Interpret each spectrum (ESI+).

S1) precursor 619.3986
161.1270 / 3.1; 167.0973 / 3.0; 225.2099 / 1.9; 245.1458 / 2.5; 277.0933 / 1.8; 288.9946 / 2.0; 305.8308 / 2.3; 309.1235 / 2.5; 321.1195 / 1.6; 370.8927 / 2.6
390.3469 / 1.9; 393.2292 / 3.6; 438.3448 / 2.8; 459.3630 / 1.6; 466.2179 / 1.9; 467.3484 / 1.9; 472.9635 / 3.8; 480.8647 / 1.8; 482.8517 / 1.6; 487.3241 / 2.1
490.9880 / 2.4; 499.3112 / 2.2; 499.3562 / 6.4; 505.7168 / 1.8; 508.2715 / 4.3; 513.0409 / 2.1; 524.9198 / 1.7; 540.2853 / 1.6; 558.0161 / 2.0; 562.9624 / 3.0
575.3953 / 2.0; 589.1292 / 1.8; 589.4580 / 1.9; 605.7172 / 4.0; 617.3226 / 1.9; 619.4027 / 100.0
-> Tentative composition C30H60NaO11+. This ion alone may not settle the call. Retention time: 6.3 min.

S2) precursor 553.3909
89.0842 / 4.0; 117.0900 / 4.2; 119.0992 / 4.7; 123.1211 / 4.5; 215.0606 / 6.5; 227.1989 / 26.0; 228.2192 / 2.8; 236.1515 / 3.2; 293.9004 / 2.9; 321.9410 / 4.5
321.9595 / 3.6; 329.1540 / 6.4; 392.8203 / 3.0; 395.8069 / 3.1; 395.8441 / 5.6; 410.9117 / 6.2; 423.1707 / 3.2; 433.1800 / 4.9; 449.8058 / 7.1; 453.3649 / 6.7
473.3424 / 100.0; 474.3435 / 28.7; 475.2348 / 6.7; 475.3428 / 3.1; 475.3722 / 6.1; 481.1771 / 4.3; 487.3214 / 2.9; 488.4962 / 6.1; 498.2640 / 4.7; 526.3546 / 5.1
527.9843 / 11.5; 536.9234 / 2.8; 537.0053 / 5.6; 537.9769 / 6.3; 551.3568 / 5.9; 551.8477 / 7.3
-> Tentative composition C28H57O10+. A better scan would help confirm this. Retention time: 6.3 min.
Candidates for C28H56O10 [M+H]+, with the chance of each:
- 0.29 CCCCCCCCCCCC(=O)OCCOCCOCCOCCOCCOCCOCCOCCO
- 0.71 other

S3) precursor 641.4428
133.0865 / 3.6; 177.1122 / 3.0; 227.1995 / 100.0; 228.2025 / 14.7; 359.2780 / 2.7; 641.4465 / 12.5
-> Likely CCCCCCCCCCCC(=O)OCCOCCOCCOCCOCCOCCOCCOCCOCCOCCO or a close isomer (C32H64O12, [M+H]+). Likely class: Fatty Acyls. Retention time: 6.3 min.
Candidates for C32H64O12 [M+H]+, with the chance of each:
- 0.78 CCCCCCCCCCCC(=O)OCCOCCOCCOCCOCCOCCOCCOCCOCCOCCO
- 0.22 other

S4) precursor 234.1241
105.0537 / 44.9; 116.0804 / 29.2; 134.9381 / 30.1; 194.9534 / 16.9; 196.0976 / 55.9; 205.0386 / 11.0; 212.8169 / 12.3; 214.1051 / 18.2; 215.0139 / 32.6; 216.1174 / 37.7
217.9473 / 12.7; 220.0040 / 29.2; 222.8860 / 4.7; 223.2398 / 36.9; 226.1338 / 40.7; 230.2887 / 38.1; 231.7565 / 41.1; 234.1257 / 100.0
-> Fragments with one fitting formula: 116.0804 C4H10N3O+. Retention time: 4.8 min.

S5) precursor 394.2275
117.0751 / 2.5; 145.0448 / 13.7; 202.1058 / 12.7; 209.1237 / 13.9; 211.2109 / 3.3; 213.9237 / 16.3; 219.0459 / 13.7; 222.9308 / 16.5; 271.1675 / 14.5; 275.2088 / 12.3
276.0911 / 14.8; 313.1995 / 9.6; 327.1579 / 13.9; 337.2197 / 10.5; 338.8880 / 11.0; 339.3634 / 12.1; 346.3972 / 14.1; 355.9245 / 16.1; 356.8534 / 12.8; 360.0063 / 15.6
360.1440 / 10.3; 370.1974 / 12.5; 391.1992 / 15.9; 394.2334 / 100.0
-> Ion formula C18H33N3NaO5+; adduct and structure open. This ion alone may not settle the call. Retention time: 4.9 min.

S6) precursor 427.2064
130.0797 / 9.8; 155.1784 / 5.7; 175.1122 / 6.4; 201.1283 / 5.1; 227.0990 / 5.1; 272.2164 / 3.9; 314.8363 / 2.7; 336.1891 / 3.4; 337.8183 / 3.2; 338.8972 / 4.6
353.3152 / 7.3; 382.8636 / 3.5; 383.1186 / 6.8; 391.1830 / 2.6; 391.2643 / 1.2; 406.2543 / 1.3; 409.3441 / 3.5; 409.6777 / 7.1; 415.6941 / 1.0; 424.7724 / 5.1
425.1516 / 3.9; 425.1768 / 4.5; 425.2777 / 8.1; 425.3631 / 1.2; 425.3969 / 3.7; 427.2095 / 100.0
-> Precursor loses 2 H2O to 391.1830. Fragments with one fitting formula: 155.1784 C11H23+. Retention time: 6.9 min.

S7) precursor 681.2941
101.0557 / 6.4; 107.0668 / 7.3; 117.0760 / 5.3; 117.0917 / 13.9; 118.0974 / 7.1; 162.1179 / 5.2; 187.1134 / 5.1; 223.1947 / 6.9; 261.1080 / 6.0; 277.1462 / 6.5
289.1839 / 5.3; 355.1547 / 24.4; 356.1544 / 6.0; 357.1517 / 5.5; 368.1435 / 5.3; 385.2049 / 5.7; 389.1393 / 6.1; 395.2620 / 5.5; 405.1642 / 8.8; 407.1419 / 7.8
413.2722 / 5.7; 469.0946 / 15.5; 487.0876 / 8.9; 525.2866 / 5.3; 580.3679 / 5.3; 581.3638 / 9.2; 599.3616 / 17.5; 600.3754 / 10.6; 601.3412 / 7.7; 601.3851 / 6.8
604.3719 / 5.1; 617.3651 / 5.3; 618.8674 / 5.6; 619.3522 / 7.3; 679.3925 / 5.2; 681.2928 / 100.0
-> Precursor loses SO3 to 601.3412. Fragments with one fitting formula: 118.0974 C4H12N3O+. Formula candidates: C31H48Cl2N8O3P+ (81% of fragment height). Retention time: 5.8 min.

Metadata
Organism: Homo sapiens
Instrument: maXis
Material: facial skin swab
Method: C18 reverse phase, ESI positive, maXis
Clinical group: healthy
Extract: ethanol-water 1:1
Dataset: Shiseido skin samples
MassIVE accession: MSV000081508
